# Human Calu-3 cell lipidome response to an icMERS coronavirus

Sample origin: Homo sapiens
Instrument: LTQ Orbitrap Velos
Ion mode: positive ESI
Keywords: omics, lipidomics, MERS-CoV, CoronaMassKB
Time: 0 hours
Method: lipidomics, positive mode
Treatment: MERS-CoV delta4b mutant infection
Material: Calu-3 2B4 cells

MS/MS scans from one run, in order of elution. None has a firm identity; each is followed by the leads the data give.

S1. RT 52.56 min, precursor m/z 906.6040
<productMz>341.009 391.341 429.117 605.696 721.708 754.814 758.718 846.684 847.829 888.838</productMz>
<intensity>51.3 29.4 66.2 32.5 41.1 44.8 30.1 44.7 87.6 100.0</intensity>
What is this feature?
Best ion formula, uncertain: C47H89NO13P+. A better scan would help confirm this. Much of the strong signal is not assigned to this ion.

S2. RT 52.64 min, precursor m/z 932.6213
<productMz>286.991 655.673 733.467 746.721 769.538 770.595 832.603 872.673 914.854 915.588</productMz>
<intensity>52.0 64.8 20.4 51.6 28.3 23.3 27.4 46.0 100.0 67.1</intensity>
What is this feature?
Best ion formula, uncertain: C49H91NO13P+. A better scan would help confirm this.

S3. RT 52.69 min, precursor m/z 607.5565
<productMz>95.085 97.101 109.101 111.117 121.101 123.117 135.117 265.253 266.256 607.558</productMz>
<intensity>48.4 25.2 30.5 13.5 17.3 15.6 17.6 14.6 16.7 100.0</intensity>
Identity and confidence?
Best ion formula, uncertain: C39H73O4+.

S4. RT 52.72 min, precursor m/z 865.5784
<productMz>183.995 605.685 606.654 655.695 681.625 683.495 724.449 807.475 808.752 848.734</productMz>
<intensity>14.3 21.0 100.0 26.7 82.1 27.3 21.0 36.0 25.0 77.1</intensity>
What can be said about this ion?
Best ion formula, uncertain: C45H86O13P+. This ion alone may not settle the call. Much of the strong signal is not assigned to this ion.

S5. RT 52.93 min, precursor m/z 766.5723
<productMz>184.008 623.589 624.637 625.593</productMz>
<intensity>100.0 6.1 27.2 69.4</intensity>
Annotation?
Best ion formula, uncertain: C44H81NO7P+. A better scan would help confirm this.

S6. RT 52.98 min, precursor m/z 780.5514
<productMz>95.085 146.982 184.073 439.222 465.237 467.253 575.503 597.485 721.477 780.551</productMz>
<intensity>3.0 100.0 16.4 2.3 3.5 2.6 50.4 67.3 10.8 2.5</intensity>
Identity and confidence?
C42H80NNaO8P+; most likely C42H80NO8P as [M+Na]+. No structure assigned.
Assigned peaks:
m/z 146.982 C2H5NaO4P+
m/z 721.477 C39H71NaO8P+
m/z 780.551 precursor

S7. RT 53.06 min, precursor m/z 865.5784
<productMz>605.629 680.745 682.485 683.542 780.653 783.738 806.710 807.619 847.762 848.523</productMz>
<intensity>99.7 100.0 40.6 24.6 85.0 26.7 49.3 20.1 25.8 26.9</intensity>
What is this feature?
Best ion formula, uncertain: C45H86O13P+. This ion alone may not settle the call. Much of the strong signal is not assigned to this ion.

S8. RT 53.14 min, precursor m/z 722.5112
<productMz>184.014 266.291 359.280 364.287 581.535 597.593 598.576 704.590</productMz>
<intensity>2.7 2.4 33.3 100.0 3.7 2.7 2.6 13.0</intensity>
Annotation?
Composition C41H73NO7P+; not identified further. A better scan would help confirm this.

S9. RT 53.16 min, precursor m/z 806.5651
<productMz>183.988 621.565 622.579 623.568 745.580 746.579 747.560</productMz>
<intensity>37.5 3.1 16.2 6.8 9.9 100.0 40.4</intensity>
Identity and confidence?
Best ion formula, uncertain: C46H81NO8P+. A better scan would help confirm this.

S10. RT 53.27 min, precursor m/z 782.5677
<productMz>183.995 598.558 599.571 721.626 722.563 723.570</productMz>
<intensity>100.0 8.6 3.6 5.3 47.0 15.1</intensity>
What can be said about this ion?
Likely the lipid PC 36:4 (C44H80NO8P, [M+H]+).
Assigned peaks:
m/z 598.558 C40H72NO2+
m/z 722.563 C43H79O6P+•

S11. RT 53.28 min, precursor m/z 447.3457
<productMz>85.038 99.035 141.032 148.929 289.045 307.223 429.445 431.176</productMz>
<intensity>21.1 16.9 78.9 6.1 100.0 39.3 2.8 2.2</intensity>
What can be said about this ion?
Best ion formula, uncertain: C28H47O4+. A better scan would help confirm this. Much of the strong signal is not assigned to this ion.

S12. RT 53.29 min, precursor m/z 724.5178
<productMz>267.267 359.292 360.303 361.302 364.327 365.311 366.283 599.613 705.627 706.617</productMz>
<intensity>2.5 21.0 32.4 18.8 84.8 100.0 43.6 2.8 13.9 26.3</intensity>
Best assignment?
Best ion formula, uncertain: C41H73NO7P+. The selected precursor is its M+2 isotope peak.

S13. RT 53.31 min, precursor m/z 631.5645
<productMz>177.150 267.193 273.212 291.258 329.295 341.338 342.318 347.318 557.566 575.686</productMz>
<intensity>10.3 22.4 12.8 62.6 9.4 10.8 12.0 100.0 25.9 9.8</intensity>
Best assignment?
Best ion formula, uncertain: C41H75O4+. A better scan would help confirm this.

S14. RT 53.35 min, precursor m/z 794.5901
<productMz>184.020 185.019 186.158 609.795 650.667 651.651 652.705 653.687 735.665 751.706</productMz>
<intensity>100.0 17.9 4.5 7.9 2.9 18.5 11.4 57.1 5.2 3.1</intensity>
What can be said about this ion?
Best ion formula, uncertain: C42H85NO10P+. A better scan would help confirm this.

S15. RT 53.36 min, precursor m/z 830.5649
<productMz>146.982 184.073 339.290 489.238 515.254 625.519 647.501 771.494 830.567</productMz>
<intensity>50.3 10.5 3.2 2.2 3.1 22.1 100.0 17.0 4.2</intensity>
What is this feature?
C46H82NNaO8P+; most likely C46H82NO8P as [M+Na]+. No structure assigned. Class: Glycerophospholipids.
Assigned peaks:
m/z 146.982 C2H5NaO4P+
m/z 771.494 C43H73NaO8P+
m/z 830.567 precursor

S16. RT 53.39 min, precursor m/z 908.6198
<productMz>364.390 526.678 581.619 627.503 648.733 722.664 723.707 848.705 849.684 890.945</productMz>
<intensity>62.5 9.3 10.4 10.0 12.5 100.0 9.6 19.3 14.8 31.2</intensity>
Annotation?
Best ion formula, uncertain: C47H91NO13P+. A better scan would help confirm this. Much of the strong signal is not assigned to this ion.

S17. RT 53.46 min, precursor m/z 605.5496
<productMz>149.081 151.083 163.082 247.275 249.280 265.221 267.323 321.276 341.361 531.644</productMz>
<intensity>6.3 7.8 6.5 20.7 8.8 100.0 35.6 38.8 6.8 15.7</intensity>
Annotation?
Composition C39H73O4+; not identified further. A better scan would help confirm this.

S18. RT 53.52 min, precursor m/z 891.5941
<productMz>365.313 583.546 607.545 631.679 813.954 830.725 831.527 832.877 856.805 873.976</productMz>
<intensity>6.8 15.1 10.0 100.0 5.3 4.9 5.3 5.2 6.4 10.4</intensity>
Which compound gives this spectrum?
Best ion formula, uncertain: C47H88O13P+. This ion alone may not settle the call.

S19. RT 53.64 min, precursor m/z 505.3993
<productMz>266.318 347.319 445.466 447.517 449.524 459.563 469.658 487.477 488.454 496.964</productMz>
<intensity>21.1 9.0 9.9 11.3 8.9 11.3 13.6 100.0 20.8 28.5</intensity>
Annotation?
Best ion formula, uncertain: C30H53N2O4+. A better scan would help confirm this.

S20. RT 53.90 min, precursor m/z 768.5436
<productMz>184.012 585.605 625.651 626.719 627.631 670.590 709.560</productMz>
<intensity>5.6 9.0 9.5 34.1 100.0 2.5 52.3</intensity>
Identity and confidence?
Composition C43H77NO8P+; not identified further. The selected precursor is its M+2 isotope peak.

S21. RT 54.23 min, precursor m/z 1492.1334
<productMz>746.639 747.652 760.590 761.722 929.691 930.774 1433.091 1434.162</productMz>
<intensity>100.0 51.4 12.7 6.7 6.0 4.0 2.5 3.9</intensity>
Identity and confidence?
Best ion formula, uncertain: C82H161N2O16P2+. This ion alone may not settle the call. Much of the strong signal is not assigned to this ion.

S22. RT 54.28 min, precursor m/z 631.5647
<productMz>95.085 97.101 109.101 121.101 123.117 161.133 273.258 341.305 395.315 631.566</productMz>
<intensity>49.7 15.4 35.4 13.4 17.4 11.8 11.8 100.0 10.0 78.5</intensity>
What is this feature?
C41H75O4+; most likely C41H76O5 as [M+H-H2O]+. No structure assigned. Class: Glycerolipids.
Assigned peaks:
m/z 95.085 C7H11+
m/z 97.101 C7H13+
m/z 109.101 C8H13+
m/z 121.101 C9H13+
m/z 123.117 C9H15+
m/z 161.133 C12H17+
m/z 273.258 C20H33+
m/z 341.305 C21H41O3+
m/z 395.315 C24H43O4+
m/z 631.566 precursor

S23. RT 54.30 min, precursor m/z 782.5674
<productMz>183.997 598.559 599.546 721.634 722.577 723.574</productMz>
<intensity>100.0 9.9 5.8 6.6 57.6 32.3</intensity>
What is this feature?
Best ion formula, uncertain: C44H81NO8P+. A better scan would help confirm this. Much of the strong signal is not assigned to this ion.

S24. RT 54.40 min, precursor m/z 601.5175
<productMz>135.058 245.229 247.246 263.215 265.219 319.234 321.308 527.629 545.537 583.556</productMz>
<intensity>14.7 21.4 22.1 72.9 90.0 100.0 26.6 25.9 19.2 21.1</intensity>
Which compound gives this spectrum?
Best ion formula, uncertain: C39H69O4+. A better scan would help confirm this. Much of the strong signal is not assigned to this ion.

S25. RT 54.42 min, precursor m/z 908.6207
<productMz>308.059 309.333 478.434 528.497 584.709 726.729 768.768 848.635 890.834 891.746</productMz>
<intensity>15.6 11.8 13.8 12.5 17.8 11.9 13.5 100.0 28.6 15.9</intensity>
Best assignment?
Best ion formula, uncertain: C47H91NO13P+. A better scan would help confirm this.

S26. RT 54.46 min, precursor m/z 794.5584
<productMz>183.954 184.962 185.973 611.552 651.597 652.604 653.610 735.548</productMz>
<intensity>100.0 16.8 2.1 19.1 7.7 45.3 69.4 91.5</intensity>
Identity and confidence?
Best ion formula, uncertain: C45H79NO8P+. The selected precursor is its M+2 isotope peak.

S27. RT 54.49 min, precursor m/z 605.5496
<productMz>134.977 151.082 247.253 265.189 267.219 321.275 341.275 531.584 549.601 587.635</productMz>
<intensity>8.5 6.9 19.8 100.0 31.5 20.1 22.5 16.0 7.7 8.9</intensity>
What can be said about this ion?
Composition C39H73O4+; not identified further. A better scan would help confirm this. Much of the strong signal is not assigned to this ion.

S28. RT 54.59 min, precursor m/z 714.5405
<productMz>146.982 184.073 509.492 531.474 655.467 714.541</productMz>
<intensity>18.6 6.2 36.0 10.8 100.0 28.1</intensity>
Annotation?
Likely the lipid PC O-30:0 (C38H78NO7P, [M+Na]+).
Assigned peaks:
m/z 146.982 C2H5NaO4P+
m/z 509.492 C33H65O3+
m/z 531.474 C33H64NaO3+
m/z 655.467 C35H69NaO7P+
m/z 714.541 precursor

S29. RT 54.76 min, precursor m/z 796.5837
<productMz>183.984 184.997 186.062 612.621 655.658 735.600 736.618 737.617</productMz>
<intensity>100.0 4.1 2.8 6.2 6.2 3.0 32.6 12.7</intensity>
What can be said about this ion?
Best ion formula, uncertain: C45H83NO8P+. Much of the strong signal is not assigned to this ion.

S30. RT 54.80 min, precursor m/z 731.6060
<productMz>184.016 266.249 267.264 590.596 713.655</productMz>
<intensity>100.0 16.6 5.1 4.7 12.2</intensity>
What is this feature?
Composition C41H84N2O6P+; not identified further. A better scan would help confirm this.
Assigned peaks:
m/z 184.016 C7H7NO3P+
